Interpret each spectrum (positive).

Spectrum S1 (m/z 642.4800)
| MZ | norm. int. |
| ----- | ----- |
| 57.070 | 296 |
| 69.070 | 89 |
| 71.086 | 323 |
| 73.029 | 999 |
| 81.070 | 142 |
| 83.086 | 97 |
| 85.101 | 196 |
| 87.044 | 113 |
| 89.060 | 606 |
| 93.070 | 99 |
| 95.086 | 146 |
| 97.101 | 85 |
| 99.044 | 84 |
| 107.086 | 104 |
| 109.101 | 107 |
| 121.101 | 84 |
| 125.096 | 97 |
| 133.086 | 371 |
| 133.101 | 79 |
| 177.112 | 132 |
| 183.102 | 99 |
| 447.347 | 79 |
Ion C32H68NO11+, likely [M+NH4]+ of C32H64O11; structure open. This scan alone may not settle the call. Retention time: 338 s.
Peaks: 57.070 = C4H9+; 69.070 = C5H9+; 71.086 = C5H11+; 73.029 = C3H5O2+; 81.070 = C6H9+; 83.086 = C6H11+; 85.101 = C6H13+; 87.044 = C4H7O2+; 89.060 = C4H9O2+; 93.070 = C7H9+; 95.086 = C7H11+; 97.101 = C7H13+; 99.044 = C5H7O2+; 107.086 = C8H11+; 109.101 = C8H13+; 177.112 = C8H17O4+; 183.102 = C10H15O3+
Candidates for C32H64O11 [M+NH4]+, with the chance of each: 0.13 CCCCCCCCCCCCCOCCOCCOCCOCCOCCOCCOCCOCCOCCOC=O (in silico); 0.05 CCCCCCCCCCCCCOCCOCCOCCOCCOCCOCCOCCOCCOCCC(=O)O; 0.82 none of these

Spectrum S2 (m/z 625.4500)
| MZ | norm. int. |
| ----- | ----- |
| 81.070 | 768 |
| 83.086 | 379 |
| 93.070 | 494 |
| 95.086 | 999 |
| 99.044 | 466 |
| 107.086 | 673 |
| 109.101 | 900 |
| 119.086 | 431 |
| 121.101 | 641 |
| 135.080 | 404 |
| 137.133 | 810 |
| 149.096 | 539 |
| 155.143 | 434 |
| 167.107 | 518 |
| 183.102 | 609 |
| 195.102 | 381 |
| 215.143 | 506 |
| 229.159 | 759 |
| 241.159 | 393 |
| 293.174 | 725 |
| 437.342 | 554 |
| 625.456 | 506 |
Tentative composition C32H65O11+. Another ion of the same compound would help confirm this. Retention time: 339 s.
Peaks: 81.070 = C6H9+; 83.086 = C6H11+; 93.070 = C7H9+; 95.086 = C7H11+; 99.044 = C5H7O2+; 107.086 = C8H11+; 109.101 = C8H13+; 119.086 = C9H11+; 135.080 = C9H11O+; 137.133 = C10H17+; 149.096 = C10H13O+; 155.143 = C10H19O+; 167.107 = C10H15O2+; 183.102 = C10H15O3+; 195.102 = C11H15O3+; 215.143 = C15H19O+; 229.159 = C16H21O+; 241.159 = C17H21O+; 293.174 = C17H25O4+; 625.456 = C32H65O11+ (precursor)

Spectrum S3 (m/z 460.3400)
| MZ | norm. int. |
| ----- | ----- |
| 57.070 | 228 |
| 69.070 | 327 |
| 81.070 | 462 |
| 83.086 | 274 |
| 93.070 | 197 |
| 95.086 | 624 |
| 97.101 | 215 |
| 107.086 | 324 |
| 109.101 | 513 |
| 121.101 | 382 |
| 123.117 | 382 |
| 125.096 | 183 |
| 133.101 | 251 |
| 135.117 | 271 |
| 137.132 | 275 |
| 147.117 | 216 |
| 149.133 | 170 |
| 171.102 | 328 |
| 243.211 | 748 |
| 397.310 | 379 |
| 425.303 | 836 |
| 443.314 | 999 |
Precursor loses NH3 to 443.314, H2O + NH3 to 425.303. Formula candidates: C28H46NO4+ (100% of fragment height). Assuming C28H46NO4+: fragments: 443.314 C28H43O4+, 425.303 C28H41O3+, 397.310 C27H41O2+, 243.211 C18H27+, 171.102 C9H15O3+, 149.133 C11H17+, 147.117 C11H15+, 137.132 C10H17+, 135.117 C10H15+, 123.117 C9H15+, 109.101 C8H13+, 107.086 C8H11+, 97.101 C7H13+, 95.086 C7H11+, 93.070 C7H9+, 83.086 C6H11+, 81.070 C6H9+, 69.070 C5H9+, 57.070 C4H9+. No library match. Retention time: 339 s.

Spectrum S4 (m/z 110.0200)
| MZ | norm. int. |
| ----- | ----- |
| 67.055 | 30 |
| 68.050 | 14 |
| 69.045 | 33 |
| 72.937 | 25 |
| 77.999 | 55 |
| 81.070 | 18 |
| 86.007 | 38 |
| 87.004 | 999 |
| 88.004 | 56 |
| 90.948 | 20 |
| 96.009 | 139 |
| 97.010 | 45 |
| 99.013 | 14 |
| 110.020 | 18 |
Reads as magnesium adduct ion (MgC2H4N3O+). This scan alone may not settle the call. Retention time: 339 s.

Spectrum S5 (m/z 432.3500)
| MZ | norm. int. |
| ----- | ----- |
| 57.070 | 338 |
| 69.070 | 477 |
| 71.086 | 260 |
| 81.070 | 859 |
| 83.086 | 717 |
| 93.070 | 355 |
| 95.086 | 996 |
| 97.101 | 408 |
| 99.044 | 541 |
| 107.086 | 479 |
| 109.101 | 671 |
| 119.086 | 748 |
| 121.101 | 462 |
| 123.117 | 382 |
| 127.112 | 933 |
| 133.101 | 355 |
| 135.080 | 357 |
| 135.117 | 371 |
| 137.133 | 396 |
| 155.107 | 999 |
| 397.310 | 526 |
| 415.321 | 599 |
Tentative composition C27H46NO3+. This scan alone may not settle the call. Retention time: 339 s.
Peaks: 57.070 = C4H9+; 69.070 = C5H9+; 71.086 = C5H11+; 81.070 = C6H9+; 83.086 = C6H11+; 93.070 = C7H9+; 95.086 = C7H11+; 97.101 = C7H13+; 99.044 = C5H7O2+; 107.086 = C8H11+; 109.101 = C8H13+; 119.086 = C9H11+; 123.117 = C9H15+; 127.112 = C8H15O+; 135.080 = C9H11O+; 135.117 = C10H15+; 137.133 = C10H17+; 155.107 = C9H15O2+; 397.310 = C27H41O2+ loss of H2O + NH3; 415.321 = C27H43O3+ loss of NH3

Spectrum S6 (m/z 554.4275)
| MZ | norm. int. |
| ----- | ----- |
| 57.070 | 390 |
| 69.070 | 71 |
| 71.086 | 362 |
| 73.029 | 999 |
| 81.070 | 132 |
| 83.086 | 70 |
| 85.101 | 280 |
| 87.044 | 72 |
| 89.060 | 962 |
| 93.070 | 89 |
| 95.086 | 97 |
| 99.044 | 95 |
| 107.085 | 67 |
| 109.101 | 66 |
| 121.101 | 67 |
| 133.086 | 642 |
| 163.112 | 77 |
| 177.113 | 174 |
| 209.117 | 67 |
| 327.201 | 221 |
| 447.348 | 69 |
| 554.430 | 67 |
Ion C28H60NO9+, likely [M+NH4]+ of C28H56O9; structure open. This scan alone may not settle the call. Retention time: 340 s.
Peaks: 57.070 = C4H9+; 69.070 = C5H9+; 71.086 = C5H11+; 73.029 = C3H5O2+; 81.070 = C6H9+; 83.086 = C6H11+; 85.101 = C6H13+; 87.044 = C4H7O2+; 89.060 = C4H9O2+; 93.070 = C7H9+; 95.086 = C7H11+; 99.044 = C5H7O2+; 107.085 = C8H11+; 109.101 = C8H13+; 163.112 = C11H15O+; 177.113 = C8H17O4+; 209.117 = C12H17O3+; 327.201 = C14H31O8+; 554.430 = C28H60NO9+ (precursor)
Candidates for C28H56O9 [M+NH4]+, with the chance of each: 0.23 CCCCCCCCCCCCCC(=O)OCCOCCOCCOCCOCCOCCOCCO; 0.77 none of these

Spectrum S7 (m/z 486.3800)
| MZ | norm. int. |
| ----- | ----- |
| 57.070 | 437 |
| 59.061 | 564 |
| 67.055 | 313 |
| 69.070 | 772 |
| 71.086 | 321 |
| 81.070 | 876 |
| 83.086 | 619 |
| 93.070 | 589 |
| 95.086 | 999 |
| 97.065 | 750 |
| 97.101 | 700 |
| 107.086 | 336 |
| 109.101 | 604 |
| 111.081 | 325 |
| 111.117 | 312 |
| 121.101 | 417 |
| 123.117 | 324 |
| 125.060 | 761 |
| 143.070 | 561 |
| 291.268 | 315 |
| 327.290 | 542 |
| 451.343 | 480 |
Tentative composition C27H52NO6+. Retention time: 340 s.
Peaks: 57.070 = C4H9+; 67.055 = C5H7+; 69.070 = C5H9+; 71.086 = C5H11+; 81.070 = C6H9+; 83.086 = C6H11+; 93.070 = C7H9+; 95.086 = C7H11+; 97.065 = C6H9O+; 97.101 = C7H13+; 107.086 = C8H11+; 109.101 = C8H13+; 111.081 = C7H11O+; 111.117 = C8H15+; 123.117 = C9H15+; 125.060 = C7H9O2+; 143.070 = C7H11O3+; 291.268 = C20H35O+; 327.290 = C20H39O3+; 451.343 = C27H47O5+ loss of H2O + NH3

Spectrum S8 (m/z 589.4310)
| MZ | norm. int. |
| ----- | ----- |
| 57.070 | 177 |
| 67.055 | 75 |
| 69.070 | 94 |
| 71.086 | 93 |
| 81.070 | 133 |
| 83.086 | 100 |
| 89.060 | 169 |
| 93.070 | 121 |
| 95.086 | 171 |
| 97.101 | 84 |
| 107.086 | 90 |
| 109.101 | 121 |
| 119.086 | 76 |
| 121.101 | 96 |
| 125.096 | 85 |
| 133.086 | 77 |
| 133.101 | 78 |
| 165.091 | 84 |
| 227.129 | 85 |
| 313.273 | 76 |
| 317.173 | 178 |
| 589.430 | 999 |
[M+Na]+ of C30H62O9; a weak lead is CCCCCCCCCCCCCCOCCOCCOCCOCCOCCOCCOCCOCCO or something close to it. Another ion of the same compound would help confirm this. Retention time: 341 s.
Peaks: 57.070 = C4H9+; 67.055 = C5H7+; 69.070 = C5H9+; 71.086 = C5H11+; 81.070 = C6H9+; 83.086 = C6H11+; 89.060 = C4H9O2+; 93.070 = C7H9+; 95.086 = C7H11+; 97.101 = C7H13+; 107.086 = C8H11+; 109.101 = C8H13+; 119.086 = C9H11+; 165.091 = C10H13O2+; 227.129 = C12H19O4+; 313.273 = C19H37O3+; 589.430 = C30H62NaO9+ (precursor)

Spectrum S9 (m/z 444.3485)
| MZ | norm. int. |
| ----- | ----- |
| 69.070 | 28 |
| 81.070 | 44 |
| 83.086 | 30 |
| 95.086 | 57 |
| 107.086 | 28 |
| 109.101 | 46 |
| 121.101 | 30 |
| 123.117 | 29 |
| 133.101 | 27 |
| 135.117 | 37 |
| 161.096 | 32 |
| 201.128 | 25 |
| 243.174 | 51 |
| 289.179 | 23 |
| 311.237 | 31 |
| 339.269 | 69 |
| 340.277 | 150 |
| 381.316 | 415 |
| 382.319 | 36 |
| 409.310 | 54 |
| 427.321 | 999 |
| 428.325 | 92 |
Tentative composition C28H46NO3+. Another ion of the same compound would help confirm this. Retention time: 341 s.
Peaks: 81.070 = C6H9+; 95.086 = C7H11+; 109.101 = C8H13+; 243.174 = C17H23O+; 339.269 = C24H35O+; 340.277 = C24H36O+•; 381.316 = C27H41O+ loss of CH5NO2; 409.310 = C28H41O2+ loss of H2O + NH3; 427.321 = C28H43O3+ loss of NH3

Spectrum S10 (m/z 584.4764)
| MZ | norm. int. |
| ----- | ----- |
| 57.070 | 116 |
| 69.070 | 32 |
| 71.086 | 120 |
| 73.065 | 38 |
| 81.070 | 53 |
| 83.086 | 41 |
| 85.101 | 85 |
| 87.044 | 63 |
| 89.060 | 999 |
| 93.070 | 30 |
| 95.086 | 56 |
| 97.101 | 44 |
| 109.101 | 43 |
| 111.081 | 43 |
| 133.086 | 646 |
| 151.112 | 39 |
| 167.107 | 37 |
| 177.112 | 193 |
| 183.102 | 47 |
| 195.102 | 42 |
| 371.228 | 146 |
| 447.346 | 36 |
[M+NH4]+ of C30H62O9; a weak lead is CCCCCCCCCCCCCCOCCOCCOCCOCCOCCOCCOCCOCCO or something close to it. Class: Organooxygen compounds. Retention time: 341 s.
Peaks: 57.070 = C4H9+; 71.086 = C5H11+; 81.070 = C6H9+; 83.086 = C6H11+; 85.101 = C6H13+; 87.044 = C4H7O2+; 89.060 = C4H9O2+; 95.086 = C7H11+; 97.101 = C7H13+; 109.101 = C8H13+; 111.081 = C7H11O+; 177.112 = C8H17O4+; 183.102 = C10H15O3+; 195.102 = C11H15O3+; 371.228 = C16H35O9+
Candidates for C30H62O9 [M+NH4]+, with the chance of each: 0.34 CCCCCCCCCCCCCCOCCOCCOCCOCCOCCOCCOCCOCCO; 0.66 none of these

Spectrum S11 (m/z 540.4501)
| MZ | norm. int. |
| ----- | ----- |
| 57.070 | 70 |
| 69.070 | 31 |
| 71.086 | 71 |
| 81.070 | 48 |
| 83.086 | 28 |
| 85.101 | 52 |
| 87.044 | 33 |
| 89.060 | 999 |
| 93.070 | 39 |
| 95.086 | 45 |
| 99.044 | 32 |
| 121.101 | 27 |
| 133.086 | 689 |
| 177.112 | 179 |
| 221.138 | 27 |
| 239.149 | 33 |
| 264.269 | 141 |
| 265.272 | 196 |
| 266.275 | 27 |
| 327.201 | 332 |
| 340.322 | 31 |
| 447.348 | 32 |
[M+NH4]+ of C28H58O8; a weak lead is CCCCCCCCCCCCCCOCCOCCOCCOCCOCCOCCOCCO or something close to it. Class: Organooxygen compounds. This scan alone may not settle the call. Retention time: 341 s.
Peaks: 57.070 = C4H9+; 71.086 = C5H11+; 81.070 = C6H9+; 85.101 = C6H13+; 95.086 = C7H11+; 264.269 = C18H34N+; 327.201 = C14H31O8+
Candidates for C28H58O8 [M+NH4]+, with the chance of each: 0.36 CCCCCCCCCCCCCCOCCOCCOCCOCCOCCOCCOCCO; 0.64 none of these

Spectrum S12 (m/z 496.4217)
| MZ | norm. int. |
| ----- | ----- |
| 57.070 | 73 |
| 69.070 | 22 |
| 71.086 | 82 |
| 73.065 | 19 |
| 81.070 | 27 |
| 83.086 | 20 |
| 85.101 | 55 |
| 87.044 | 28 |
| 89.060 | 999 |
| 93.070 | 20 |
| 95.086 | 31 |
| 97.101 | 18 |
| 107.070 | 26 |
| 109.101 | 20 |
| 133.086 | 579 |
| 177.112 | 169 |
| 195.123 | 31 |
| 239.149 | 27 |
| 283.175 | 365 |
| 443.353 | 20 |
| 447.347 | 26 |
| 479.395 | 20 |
Ion C26H58NO7+, likely [M+NH4]+ of C26H54O7; structure open. Retention time: 342 s.
Peaks: 57.070 = C4H9+; 71.086 = C5H11+; 85.101 = C6H13+; 283.175 = C12H27O7+
Candidates for C26H54O7 [M+NH4]+, with the chance of each: 0.30 3,6,9,12,15,18-Hexaoxadotriacontan-1-ol, CCCCCCCCCCCCCCOCCOCCOCCOCCOCCOCCO; 0.07 CCCCCCCCCCCCC(C)OCCOCCOCCOCCOCCOCCO (in silico); 0.63 none of these

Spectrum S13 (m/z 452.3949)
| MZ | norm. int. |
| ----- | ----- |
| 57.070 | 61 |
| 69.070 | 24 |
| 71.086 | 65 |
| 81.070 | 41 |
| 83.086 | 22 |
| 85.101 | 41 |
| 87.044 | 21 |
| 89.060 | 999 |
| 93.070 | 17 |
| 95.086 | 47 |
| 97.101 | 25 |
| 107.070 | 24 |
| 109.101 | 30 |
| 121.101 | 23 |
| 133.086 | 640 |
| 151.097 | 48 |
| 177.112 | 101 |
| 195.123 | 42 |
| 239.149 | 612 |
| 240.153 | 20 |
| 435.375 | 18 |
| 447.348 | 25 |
Likely CCCCCCCCCCCCCCOCCOCCOCCOCCOCCO or a close isomer (C24H50O6, [M+NH4]+). Class: Organooxygen compounds. Retention time: 342 s.
Peaks: 57.070 = C4H9+; 71.086 = C5H11+; 81.070 = C6H9+; 85.101 = C6H13+; 95.086 = C7H11+; 151.097 = C6H15O4+; 195.123 = C8H19O5+; 239.149 = C10H23O6+
Candidates for C24H50O6 [M+NH4]+, with the chance of each: 0.74 CCCCCCCCCCCCCCOCCOCCOCCOCCOCCO; 0.26 none of these

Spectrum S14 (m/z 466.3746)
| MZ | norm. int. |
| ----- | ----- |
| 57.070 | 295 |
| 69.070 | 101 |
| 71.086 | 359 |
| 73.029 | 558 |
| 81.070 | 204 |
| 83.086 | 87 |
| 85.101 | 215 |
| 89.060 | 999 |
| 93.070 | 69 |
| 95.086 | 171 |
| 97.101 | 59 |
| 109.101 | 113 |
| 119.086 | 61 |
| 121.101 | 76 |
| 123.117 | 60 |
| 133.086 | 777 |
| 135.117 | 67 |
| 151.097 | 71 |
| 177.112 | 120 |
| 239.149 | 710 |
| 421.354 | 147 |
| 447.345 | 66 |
Ion C24H52NO7+, likely [M+NH4]+ of C24H48O7; structure open. This scan alone may not settle the call. Retention time: 343 s.
Peaks: 57.070 = C4H9+; 69.070 = C5H9+; 71.086 = C5H11+; 73.029 = C3H5O2+; 81.070 = C6H9+; 83.086 = C6H11+; 85.101 = C6H13+; 93.070 = C7H9+; 95.086 = C7H11+; 97.101 = C7H13+; 109.101 = C8H13+; 119.086 = C9H11+; 123.117 = C9H15+; 135.117 = C10H15+; 151.097 = C6H15O4+; 239.149 = C10H23O6+; 421.354 = C23H49O6+ loss of CH3NO
Candidates for C24H48O7 [M+NH4]+, with the chance of each: 0.06 CCCCCCCCCCCCCC(=O)OCCOCCOCCOCCOCCO; 0.05 CCCCCCCCCCCCCOCCOCCOCCOCCOCCOC=O (in silico); 0.03 CCCCCCCCCCCCOCCOCCOCCOCCOCCOC(C)=O; 0.86 none of these

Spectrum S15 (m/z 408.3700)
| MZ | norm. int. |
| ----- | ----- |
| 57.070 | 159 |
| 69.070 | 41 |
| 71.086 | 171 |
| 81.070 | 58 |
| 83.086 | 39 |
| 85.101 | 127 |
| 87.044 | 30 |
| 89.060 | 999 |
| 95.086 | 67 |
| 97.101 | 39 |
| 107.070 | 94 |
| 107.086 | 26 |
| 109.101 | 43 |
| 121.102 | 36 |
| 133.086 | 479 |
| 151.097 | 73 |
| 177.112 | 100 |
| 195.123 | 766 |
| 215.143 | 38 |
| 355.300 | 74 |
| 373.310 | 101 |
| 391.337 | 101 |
[M+NH4]+ of C22H46O5; a weak lead is 2-[2-[2-(2-tetradecoxyethoxy)ethoxy]ethoxy]ethanol, CCCCCCCCCCCCCCOCCOCCOCCOCCO or something close to it. Retention time: 343 s.
Peaks: 57.070 = C4H9+; 69.070 = C5H9+; 71.086 = C5H11+; 81.070 = C6H9+; 85.101 = C6H13+; 95.086 = C7H11+; 107.070 = C4H11O3+; 109.101 = C8H13+; 151.097 = C6H15O4+; 195.123 = C8H19O5+
Candidates for C22H46O5 [M+NH4]+, with the chance of each: 0.61 2-[2-[2-(2-tetradecoxyethoxy)ethoxy]ethoxy]ethanol, CCCCCCCCCCCCCCOCCOCCOCCOCCO; 0.39 none of these

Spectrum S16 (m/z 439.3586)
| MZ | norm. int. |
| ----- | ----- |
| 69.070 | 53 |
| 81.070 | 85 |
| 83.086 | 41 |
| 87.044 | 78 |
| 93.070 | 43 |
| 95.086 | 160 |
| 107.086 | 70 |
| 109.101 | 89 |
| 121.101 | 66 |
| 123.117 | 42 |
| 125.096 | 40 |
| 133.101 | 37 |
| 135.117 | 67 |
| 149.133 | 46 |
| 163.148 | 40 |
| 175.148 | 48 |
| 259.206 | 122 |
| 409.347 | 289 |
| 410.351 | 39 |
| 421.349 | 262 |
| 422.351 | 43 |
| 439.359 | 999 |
Tentative composition C30H47O2+. This scan alone may not settle the call. Retention time: 343 s.
Peaks: 69.070 = C5H9+; 81.070 = C6H9+; 83.086 = C6H11+; 87.044 = C4H7O2+; 93.070 = C7H9+; 95.086 = C7H11+; 107.086 = C8H11+; 109.101 = C8H13+; 123.117 = C9H15+; 135.117 = C10H15+; 149.133 = C11H17+; 163.148 = C12H19+; 175.148 = C13H19+; 259.206 = C18H27O+; 409.347 = C29H45O+ loss of CH2O; 421.349 = C30H45O+ loss of H2O; 439.359 = C30H47O2+ (precursor)

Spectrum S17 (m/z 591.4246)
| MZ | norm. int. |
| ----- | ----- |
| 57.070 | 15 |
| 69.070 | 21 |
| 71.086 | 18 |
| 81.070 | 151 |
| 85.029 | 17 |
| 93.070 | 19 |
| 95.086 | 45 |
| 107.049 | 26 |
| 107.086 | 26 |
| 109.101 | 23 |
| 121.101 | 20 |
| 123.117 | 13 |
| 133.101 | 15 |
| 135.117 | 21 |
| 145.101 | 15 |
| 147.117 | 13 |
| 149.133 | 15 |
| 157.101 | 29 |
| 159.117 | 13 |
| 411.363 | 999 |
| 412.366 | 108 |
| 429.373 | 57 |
[M+H]+ of C35H58O7; a weak lead is CCC(CCC(C)C1CCC2C3C(=O)C=C4CC(OC5OC(CO)C(O)C(O)C5O)CCC4(C)C3CCC12C)C(C)C or something close to it. Class: Steroids and steroid derivatives. Retention time: 343 s.
Peaks: 81.070 = C6H9+; 95.086 = C7H11+; 411.363 = C29H47O+; 429.373 = C29H49O2+
Candidates for C35H58O7 [M+H]+, with the chance of each: 0.67 CCC(CCC(C)C1CCC2C3C(=O)C=C4CC(OC5OC(CO)C(O)C(O)C5O)CCC4(C)C3CCC12C)C(C)C; 0.33 none of these

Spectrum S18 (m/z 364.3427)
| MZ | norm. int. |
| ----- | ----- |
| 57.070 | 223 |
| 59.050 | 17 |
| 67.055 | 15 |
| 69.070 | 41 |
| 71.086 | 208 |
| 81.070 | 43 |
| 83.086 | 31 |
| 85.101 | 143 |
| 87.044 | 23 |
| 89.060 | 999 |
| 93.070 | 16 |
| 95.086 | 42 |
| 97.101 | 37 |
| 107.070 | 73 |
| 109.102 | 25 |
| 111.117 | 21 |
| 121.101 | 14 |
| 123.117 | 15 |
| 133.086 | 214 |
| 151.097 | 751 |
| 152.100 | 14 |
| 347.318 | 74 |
[M+NH4]+ of C20H42O4; a weak lead is 2-[2-(2-tetradecoxyethoxy)ethoxy]ethanol, CCCCCCCCCCCCCCOCCOCCOCCO or something close to it. Retention time: 343 s.
Peaks: 57.070 = C4H9+; 69.070 = C5H9+; 71.086 = C5H11+; 81.070 = C6H9+; 85.101 = C6H13+; 95.086 = C7H11+; 107.070 = C4H11O3+; 151.097 = C6H15O4+; 347.318 = C20H43O4+ loss of NH3
Candidates for C20H42O4 [M+NH4]+, with the chance of each: 0.59 2-[2-(2-tetradecoxyethoxy)ethoxy]ethanol, CCCCCCCCCCCCCCOCCOCCOCCO; 0.41 none of these

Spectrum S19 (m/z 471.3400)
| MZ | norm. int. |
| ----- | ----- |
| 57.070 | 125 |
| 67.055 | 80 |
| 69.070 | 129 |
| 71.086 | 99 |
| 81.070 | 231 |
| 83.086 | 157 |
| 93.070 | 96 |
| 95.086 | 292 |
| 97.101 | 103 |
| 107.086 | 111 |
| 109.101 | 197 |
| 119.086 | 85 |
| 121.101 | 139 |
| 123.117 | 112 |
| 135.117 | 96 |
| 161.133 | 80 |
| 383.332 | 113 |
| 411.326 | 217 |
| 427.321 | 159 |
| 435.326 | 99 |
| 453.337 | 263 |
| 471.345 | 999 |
Small ions: 161.133 C12H17+, 135.117 C10H15+, 123.117 C9H15+, 119.086 C9H11+, 109.101 C8H13+, 107.086 C8H11+, 97.101 C7H13+, 95.086 C7H11+, 93.070 C7H9+, 83.086 C6H11+, 81.070 C6H9+, 71.086 C5H11+, 69.070 C5H9+, 67.055 C5H7+, 57.070 C4H9+. No confident formula. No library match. Retention time: 344 s.

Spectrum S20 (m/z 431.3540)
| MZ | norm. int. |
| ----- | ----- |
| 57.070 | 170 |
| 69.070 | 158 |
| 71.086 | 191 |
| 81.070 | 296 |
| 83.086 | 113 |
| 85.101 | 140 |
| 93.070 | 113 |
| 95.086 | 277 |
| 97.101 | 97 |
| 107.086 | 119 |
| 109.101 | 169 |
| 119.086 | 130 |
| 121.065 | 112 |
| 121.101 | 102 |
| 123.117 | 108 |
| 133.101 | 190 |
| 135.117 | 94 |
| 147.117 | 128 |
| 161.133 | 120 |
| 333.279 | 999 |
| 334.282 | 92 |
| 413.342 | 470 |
Tentative composition C28H47O3+. Retention time: 344 s.
Peaks: 57.070 = C4H9+; 69.070 = C5H9+; 71.086 = C5H11+; 81.070 = C6H9+; 83.086 = C6H11+; 85.101 = C6H13+; 93.070 = C7H9+; 95.086 = C7H11+; 97.101 = C7H13+; 107.086 = C8H11+; 109.101 = C8H13+; 119.086 = C9H11+; 121.065 = C8H9O+; 123.117 = C9H15+; 135.117 = C10H15+; 147.117 = C11H15+; 161.133 = C12H17+; 333.279 = C22H37O2+ loss of C6H10O; 413.342 = C28H45O2+ loss of H2O

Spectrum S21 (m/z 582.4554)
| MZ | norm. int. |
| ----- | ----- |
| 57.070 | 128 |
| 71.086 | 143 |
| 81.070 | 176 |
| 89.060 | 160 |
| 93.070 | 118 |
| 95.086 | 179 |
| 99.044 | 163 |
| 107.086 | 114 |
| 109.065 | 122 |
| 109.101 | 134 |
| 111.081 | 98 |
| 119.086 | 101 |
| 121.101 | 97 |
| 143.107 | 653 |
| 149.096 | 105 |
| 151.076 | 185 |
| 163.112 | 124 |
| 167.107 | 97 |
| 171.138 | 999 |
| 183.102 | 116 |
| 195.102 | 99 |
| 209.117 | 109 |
[M+NH4]+ of C30H60O9; a weak lead is CCCCCCCCCCCCCCCC(=O)OCCOCCOCCOCCOCCOCCOCCO or something close to it. This scan alone may not settle the call. Retention time: 344 s.
Peaks: 57.070 = C4H9+; 71.086 = C5H11+; 81.070 = C6H9+; 89.060 = C4H9O2+; 93.070 = C7H9+; 95.086 = C7H11+; 99.044 = C5H7O2+; 107.086 = C8H11+; 109.065 = C7H9O+; 109.101 = C8H13+; 111.081 = C7H11O+; 119.086 = C9H11+; 143.107 = C8H15O2+; 149.096 = C10H13O+; 151.076 = C9H11O2+; 163.112 = C11H15O+; 167.107 = C10H15O2+; 171.138 = C10H19O2+; 183.102 = C10H15O3+; 195.102 = C11H15O3+; 209.117 = C12H17O3+
Candidates for C30H60O9 [M+NH4]+, with the chance of each: 0.65 CCCCCCCCCCCCCCCC(=O)OCCOCCOCCOCCOCCOCCOCCO; 0.35 none of these

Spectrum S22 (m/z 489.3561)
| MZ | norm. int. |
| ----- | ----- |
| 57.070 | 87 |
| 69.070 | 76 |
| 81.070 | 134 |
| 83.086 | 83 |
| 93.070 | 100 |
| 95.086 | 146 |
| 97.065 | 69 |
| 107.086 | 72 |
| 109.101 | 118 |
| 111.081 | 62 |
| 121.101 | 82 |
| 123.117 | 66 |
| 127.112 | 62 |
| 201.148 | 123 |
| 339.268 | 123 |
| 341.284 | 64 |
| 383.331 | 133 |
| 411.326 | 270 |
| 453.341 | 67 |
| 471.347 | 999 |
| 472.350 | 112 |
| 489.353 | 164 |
Tentative composition C30H49O5+. Retention time: 345 s.
Peaks: 57.070 = C4H9+; 69.070 = C5H9+; 81.070 = C6H9+; 83.086 = C6H11+; 93.070 = C7H9+; 95.086 = C7H11+; 97.065 = C6H9O+; 107.086 = C8H11+; 109.101 = C8H13+; 111.081 = C7H11O+; 123.117 = C9H15+; 127.112 = C8H15O+; 201.148 = C11H21O3+; 339.268 = C24H35O+; 341.284 = C24H37O+; 383.331 = C27H43O+; 411.326 = C28H43O2+ loss of C2H6O3; 471.347 = C30H47O4+ loss of H2O; 489.353 = C30H49O5+ (precursor)

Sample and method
Organism or sample type: Homo sapiens
Instrument: Q Exactive
Study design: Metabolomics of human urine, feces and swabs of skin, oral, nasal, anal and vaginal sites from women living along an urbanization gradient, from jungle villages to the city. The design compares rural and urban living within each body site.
Run details: material: vagina; clinical group: healthy; method: C18 positive ESI, Q Exactive; extract: ethanol-water (9:1)
Data set: Amerindians UrbanizationGradient
